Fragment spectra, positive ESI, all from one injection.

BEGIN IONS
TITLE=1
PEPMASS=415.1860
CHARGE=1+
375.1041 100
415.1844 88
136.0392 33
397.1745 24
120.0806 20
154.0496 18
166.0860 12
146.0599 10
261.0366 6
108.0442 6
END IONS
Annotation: Best ion formula, uncertain: C22H27N2O6+. Elutes at 3.5 min.
Peak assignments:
  m/z 415.1844 C22H27N2O6+ precursor
  m/z 397.1745 C22H25N2O5+ (H2O lost)
  m/z 166.0860 C9H12NO2+
  m/z 154.0496 C7H8NO3+
  m/z 146.0599 C9H8NO+
  m/z 136.0392 C7H6NO2+
  m/z 120.0806 C8H10N+
  m/z 108.0442 C6H6NO+

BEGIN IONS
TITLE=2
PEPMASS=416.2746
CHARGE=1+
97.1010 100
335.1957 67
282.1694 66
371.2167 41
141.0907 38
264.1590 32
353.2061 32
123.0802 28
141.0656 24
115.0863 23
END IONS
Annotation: Mass differences fit C2H7N to 371.2167. Ranked ion formulas (unconfirmed): C20H38N3O6+ (score 0.54, explains 95%). If right, neutral C20H37N3O6, [M+H]+. Assuming C20H38N3O6+: fragments: 371.2167 C18H31N2O6+, 353.2061 C18H29N2O5+, 335.1957 C18H27N2O4+, 282.1694 C15H24NO4+, 141.0907 C8H13O2+, 141.0656 C6H9N2O2+, 123.0802 C8H11O+, 115.0863 C5H11N2O+, 97.1010 C7H13+. Elutes at 3.2 min.

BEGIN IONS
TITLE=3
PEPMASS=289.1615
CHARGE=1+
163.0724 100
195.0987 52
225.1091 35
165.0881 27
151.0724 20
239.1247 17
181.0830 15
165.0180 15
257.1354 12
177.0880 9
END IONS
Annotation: Best ion formula, uncertain: C10H21N6O4+. Elutes at 2.5 min.

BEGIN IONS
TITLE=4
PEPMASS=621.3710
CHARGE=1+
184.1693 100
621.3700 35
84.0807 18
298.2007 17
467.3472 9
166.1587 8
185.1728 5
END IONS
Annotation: Low-mass fragments fit 166.1587 C11H20N+, 84.0807 C5H10N+. Elutes at 2.8 min.

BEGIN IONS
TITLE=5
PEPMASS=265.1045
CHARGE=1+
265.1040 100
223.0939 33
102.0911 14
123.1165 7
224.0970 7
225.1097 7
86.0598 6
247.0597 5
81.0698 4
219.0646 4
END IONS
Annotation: C12H18NaO5+; most likely C12H18O5 as [M+Na]+. No structure assigned. This ion alone may not settle the call. Elutes at 2.5 min.
Peak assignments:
  m/z 265.1040 C12H18NaO5+ precursor
  m/z 223.0939 C10H16NaO4+ (C2H2O lost)
  m/z 123.1165 C9H15+
  m/z 81.0698 C6H9+

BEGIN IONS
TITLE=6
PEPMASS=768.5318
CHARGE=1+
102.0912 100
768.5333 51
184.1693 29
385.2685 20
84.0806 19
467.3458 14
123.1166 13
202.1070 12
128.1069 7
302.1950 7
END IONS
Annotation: Low-mass fragments fit 128.1069 C7H14NO+, 123.1166 C9H15+, 102.0912 C5H12NO+, 84.0806 C5H10N+. Elutes at 2.8 min.

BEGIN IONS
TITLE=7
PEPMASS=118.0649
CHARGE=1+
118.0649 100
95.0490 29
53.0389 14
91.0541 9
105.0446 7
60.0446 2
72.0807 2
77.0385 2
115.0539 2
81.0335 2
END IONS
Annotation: Best ion formula, uncertain: C8H8N+. Elutes at 3.0 min.

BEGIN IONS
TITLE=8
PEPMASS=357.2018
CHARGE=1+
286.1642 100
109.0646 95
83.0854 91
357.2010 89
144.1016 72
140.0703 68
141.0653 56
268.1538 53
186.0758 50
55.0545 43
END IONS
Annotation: Best ion formula, uncertain: C17H29N2O6+. Elutes at 2.8 min.
Peak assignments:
  m/z 357.2010 C17H29N2O6+ precursor
  m/z 286.1642 C14H24NO5+ (C3H5NO lost)
  m/z 268.1538 C14H22NO4+ (C3H7NO2 lost)
  m/z 186.0758 C8H12NO4+
  m/z 144.1016 C7H14NO2+
  m/z 141.0653 C6H9N2O2+
  m/z 140.0703 C7H10NO2+
  m/z 109.0646 C7H9O+
  m/z 83.0854 C6H11+
  m/z 55.0545 C4H7+

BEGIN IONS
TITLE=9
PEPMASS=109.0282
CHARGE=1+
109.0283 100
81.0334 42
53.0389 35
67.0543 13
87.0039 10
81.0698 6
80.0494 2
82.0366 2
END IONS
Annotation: [M+H-H2O]+ of C6H6O3; a weak lead is 5-Hydroxymethyl-2-furancarboxaldehyde, O=Cc1ccc(CO)o1 or something close to it. Elutes at 3.2 min.
Chance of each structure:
  5-Hydroxymethyl-2-furancarboxaldehyde, O=Cc1ccc(CO)o1 as [M+H-H2O]+, p=27%
  1,4-benzoquinone, O=C1C=CC(=O)C=C1 as [M+H]+, p=4%
  something else, p=69%
Peak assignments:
  m/z 109.0283 C6H5O2+ precursor
  m/z 81.0334 C5H5O+ (CO lost)
  m/z 53.0389 C4H5+ (C2O2 lost)

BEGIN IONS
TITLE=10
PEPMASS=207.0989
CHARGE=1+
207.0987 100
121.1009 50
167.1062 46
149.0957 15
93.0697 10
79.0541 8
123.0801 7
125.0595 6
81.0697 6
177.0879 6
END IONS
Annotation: Best ion formula, uncertain: C10H16NaO3+. Elutes at 3.2 min.
Peak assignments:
  m/z 207.0987 C10H16NaO3+ precursor
  m/z 177.0879 C9H14NaO2+ (CH2O lost)
  m/z 167.1062 C10H15O2+ (HNaO lost)
  m/z 149.0957 C10H13O+ (H3NaO2 lost)
  m/z 125.0595 C7H9O2+ (C3H7NaO lost)
  m/z 123.0801 C8H11O+ (C2H5NaO2 lost)
  m/z 121.1009 C9H13+ (CH3NaO3 lost)
  m/z 93.0697 C7H9+
  m/z 81.0697 C6H9+
  m/z 79.0541 C6H7+

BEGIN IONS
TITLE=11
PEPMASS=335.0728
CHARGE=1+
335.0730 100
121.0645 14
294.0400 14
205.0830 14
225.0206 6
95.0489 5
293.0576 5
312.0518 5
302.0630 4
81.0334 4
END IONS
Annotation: Low-mass fragments fit 121.0645 C8H9O+, 95.0489 C6H7O+, 81.0334 C5H5O+. Elutes at 2.4 min.

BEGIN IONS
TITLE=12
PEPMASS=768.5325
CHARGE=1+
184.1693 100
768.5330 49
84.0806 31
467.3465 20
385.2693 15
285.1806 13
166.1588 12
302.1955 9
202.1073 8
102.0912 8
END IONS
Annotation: Low-mass fragments fit 166.1588 C11H20N+, 102.0912 C5H12NO+, 84.0806 C5H10N+. Elutes at 2.4 min.

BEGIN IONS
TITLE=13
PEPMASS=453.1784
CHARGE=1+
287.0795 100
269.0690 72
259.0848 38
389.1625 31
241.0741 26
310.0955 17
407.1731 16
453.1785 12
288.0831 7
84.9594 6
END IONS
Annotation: Mass differences fit CH2O2 to 407.1731, CH2O2 + H2O to 389.1625. Elutes at 3.3 min.

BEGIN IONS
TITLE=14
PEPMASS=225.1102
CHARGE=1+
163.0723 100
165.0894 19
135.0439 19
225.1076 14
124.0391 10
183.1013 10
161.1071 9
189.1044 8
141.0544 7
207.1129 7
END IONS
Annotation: Best ion formula, uncertain: C10H18NaO4+. This scan alone may not settle the call. Elutes at 2.5 min.
Peak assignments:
  m/z 225.1076 C10H18NaO4+ precursor
  m/z 183.1013 C10H15O3+ (H3NaO lost)
  m/z 163.0723 C8H12NaO2+ (C2H6O2 lost)
  m/z 141.0544 C7H9O3+ (C3H9NaO lost)

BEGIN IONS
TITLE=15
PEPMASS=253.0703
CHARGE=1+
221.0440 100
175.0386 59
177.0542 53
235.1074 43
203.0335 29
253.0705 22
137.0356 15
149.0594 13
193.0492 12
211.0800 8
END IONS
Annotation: C12H13O6+; most likely C12H12O6 as [M+H]+. No structure assigned. Elutes at 3.0 min.
Peak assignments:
  m/z 253.0705 C12H13O6+ precursor
  m/z 221.0440 C11H9O5+ (CH4O lost)
  m/z 203.0335 C11H7O4+ (CH6O2 lost)
  m/z 193.0492 C10H9O4+ (C2H4O2 lost)
  m/z 177.0542 C10H9O3+ (C2H4O3 lost)
  m/z 175.0386 C10H7O3+ (C2H6O3 lost)
  m/z 149.0594 C9H9O2+

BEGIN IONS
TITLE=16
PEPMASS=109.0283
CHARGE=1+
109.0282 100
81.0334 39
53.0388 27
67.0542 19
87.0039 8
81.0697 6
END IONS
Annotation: [M+H-H2O]+ of C6H6O3; best candidate, uncertain: 5-Hydroxymethyl-2-furancarboxaldehyde, O=Cc1ccc(CO)o1. Elutes at 2.5 min.
Chance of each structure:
  5-Hydroxymethyl-2-furancarboxaldehyde, O=Cc1ccc(CO)o1 as [M+H-H2O]+, p=55%
  1,4-benzoquinone, O=C1C=CC(=O)C=C1 as [M+H]+, p=4%
  something else, p=41%
Peak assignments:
  m/z 109.0282 C6H5O2+ precursor
  m/z 81.0334 C5H5O+ (CO lost)
  m/z 53.0388 C4H5+ (C2O2 lost)

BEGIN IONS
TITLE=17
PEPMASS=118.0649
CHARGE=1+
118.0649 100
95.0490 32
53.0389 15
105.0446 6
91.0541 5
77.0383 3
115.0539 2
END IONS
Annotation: Best ion formula, uncertain: C8H8N+. Elutes at 3.4 min.

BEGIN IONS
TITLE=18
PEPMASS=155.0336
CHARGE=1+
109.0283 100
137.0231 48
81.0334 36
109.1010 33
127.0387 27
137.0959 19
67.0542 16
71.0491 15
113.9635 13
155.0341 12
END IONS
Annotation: C7H7O4+; most likely C7H6O4 as [M+H]+. No structure assigned. Elutes at 2.6 min.
Peak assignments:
  m/z 155.0341 C7H7O4+ precursor
  m/z 137.0231 C7H5O3+ (H2O lost)
  m/z 127.0387 C6H7O3+ (CO lost)
  m/z 109.0283 C6H5O2+ (CH2O2 lost)
  m/z 81.0334 C5H5O+ (C2H2O3 lost)
  m/z 71.0491 C4H7O+ (C3O3 lost)
  m/z 67.0542 C5H7+ (C2O4 lost)

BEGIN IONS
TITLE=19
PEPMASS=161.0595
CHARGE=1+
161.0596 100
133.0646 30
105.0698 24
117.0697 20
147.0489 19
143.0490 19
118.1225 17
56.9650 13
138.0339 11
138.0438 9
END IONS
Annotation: Ion formula C10H9O2+; adduct and structure open. Elutes at 2.4 min.

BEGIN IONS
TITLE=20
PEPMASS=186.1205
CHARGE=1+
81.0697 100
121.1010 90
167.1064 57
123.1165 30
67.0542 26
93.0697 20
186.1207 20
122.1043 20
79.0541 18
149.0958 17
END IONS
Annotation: C10H17O3+; most likely C10H16O3 as [M+H]+. No structure assigned. The selected precursor is its M+1 isotope peak. Elutes at 2.3 min.

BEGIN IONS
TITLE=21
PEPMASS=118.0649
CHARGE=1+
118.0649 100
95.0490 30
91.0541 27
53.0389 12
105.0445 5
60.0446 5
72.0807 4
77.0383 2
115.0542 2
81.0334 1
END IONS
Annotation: Ion formula C8H8N+; adduct and structure open. Elutes at 2.6 min.

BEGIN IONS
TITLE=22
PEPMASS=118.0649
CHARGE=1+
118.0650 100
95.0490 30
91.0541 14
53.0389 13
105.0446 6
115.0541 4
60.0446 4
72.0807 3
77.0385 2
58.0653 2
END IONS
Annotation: Best ion formula, uncertain: C8H8N+. Elutes at 3.5 min.

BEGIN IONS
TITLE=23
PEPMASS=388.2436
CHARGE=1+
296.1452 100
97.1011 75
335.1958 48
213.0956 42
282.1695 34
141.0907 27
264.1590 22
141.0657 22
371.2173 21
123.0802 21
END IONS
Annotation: C18H34N3O6+; most likely C18H30N2O6 as [M+NH4]+. No structure assigned. Elutes at 3.4 min.
Peak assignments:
  m/z 371.2173 C18H31N2O6+ (NH3 lost)
  m/z 335.1958 C18H27N2O4+ (2 H2O + NH3 lost)
  m/z 282.1695 C15H24NO4+
  m/z 264.1590 C15H22NO3+
  m/z 141.0907 C8H13O2+
  m/z 141.0657 C6H9N2O2+
  m/z 123.0802 C8H11O+
  m/z 97.1011 C7H13+

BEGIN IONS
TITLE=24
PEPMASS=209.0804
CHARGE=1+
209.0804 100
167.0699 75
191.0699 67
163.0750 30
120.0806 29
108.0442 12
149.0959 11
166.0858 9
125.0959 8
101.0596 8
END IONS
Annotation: Mass differences fit H2O to 191.0699, C2H2O to 167.0699, CH2O2 to 163.0750. Ranked ion formulas (unconfirmed): C11H13O4+ (score 0.96, explains 56%). If right, neutral C11H12O4, [M+H]+. Assuming C11H13O4+: peaks explained: 191.0699 C11H11O3+, 167.0699 C9H11O3+, 163.0750 C10H11O2+, 125.0959 C8H13O+, 101.0596 C5H9O2+. Elutes at 2.8 min.

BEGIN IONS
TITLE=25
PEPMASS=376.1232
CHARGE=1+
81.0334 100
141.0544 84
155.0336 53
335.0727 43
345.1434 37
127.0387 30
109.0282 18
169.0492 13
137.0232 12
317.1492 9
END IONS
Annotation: C15H22NO10+; most likely C15H18O10 as [M+NH4]+. No structure assigned. Elutes at 2.6 min.
Peak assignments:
  m/z 169.0492 C8H9O4+
  m/z 155.0336 C7H7O4+
  m/z 141.0544 C7H9O3+
  m/z 137.0232 C7H5O3+
  m/z 127.0387 C6H7O3+
  m/z 109.0282 C6H5O2+
  m/z 81.0334 C5H5O+

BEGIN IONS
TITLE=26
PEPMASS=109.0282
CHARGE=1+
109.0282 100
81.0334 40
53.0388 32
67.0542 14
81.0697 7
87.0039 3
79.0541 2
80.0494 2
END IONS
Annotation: [M+H-H2O]+ of C6H6O3; best candidate, uncertain: 5-Hydroxymethyl-2-furancarboxaldehyde, O=Cc1ccc(CO)o1. Elutes at 2.9 min.
Chance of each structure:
  5-Hydroxymethyl-2-furancarboxaldehyde, O=Cc1ccc(CO)o1 as [M+H-H2O]+, p=53%
  1,4-benzoquinone, O=C1C=CC(=O)C=C1 as [M+H]+, p=4%
  something else, p=43%
Peak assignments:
  m/z 109.0282 C6H5O2+ precursor
  m/z 81.0334 C5H5O+ (CO lost)
  m/z 53.0388 C4H5+ (C2O2 lost)

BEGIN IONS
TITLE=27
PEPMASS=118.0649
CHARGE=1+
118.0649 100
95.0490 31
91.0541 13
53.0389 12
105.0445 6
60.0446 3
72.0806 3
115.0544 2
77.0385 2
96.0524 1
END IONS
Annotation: Ion formula C8H8N+; adduct and structure open. This scan alone may not settle the call. Elutes at 3.2 min.

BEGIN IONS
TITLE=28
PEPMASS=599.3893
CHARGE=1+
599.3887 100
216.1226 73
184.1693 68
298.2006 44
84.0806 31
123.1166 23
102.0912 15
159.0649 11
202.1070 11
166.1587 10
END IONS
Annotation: Best ion formula, uncertain: C31H55N2O9+. Elutes at 2.7 min.
Peak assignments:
  m/z 599.3887 C31H55N2O9+ precursor
  m/z 298.2006 C16H28NO4+
  m/z 216.1226 C10H18NO4+
  m/z 202.1070 C9H16NO4+
  m/z 184.1693 C11H22NO+
  m/z 166.1587 C11H20N+
  m/z 159.0649 C7H11O4+
  m/z 123.1166 C9H15+
  m/z 102.0912 C5H12NO+
  m/z 84.0806 C5H10N+

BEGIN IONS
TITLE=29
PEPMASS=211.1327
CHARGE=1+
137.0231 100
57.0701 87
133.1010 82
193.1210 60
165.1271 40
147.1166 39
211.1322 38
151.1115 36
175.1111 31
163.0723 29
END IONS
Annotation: Mass differences fit 2 H2O to 175.1111, CH2O2 to 165.1271, C2H4O2 to 151.1115, CH2O2 + H2O to 147.1166. Low-mass fragments fit 165.1271 C11H17O+, 151.1115 C10H15O+, 147.1166 C11H15+, 133.1010 C10H13+, 57.0701 C4H9+. Elutes at 3.4 min.

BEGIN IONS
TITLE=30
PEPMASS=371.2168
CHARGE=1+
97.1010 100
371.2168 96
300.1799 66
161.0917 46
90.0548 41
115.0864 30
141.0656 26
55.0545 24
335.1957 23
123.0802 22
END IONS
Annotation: Mass differences fit 2 H2O to 335.1957. Ranked ion formulas (unconfirmed): C18H31N2O6+ (score 0.78, explains 100%). If right, neutral C18H30N2O6, [M+H]+. Assuming C18H31N2O6+: fragment formulas: 335.1957 C18H27N2O4+, 300.1799 C15H26NO5+, 161.0917 C6H13N2O3+, 141.0656 C6H9N2O2+, 123.0802 C8H11O+, 115.0864 C5H11N2O+, 97.1010 C7H13+, 90.0548 C3H8NO2+, 55.0545 C4H7+. Elutes at 3.4 min.

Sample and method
Species: Alternaria
Instrument: Q Exactive
Time: 3 weeks
Material: fungal culture extract
Extract: ethyl acetate
Method: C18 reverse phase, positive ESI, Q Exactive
Project: Chemical and Genetic Fungal Diversity
Keywords: LCMS, ALTERNARIA
Repository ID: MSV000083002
